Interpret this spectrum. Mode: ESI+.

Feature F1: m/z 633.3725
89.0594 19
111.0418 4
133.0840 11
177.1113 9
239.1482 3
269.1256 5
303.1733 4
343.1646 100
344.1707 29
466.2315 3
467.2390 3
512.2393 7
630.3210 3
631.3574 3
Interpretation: Best ion formula, uncertain: C28H57O15+. This scan alone may not settle the call. Some main peaks are unassigned, so the spectrum may be mixed. RT 206 s.

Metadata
Sample origin: Homo sapiens
Mass spectrometer: maXis impact HD
Preparation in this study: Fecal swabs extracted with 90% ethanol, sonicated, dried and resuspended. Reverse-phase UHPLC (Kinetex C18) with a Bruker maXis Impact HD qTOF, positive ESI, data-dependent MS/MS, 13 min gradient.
Material: stool (fecal swab)
Method: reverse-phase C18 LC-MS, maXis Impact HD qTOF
Extract: 90% ethanol-water
Title: American Gut Phase 1 - Metabolomics
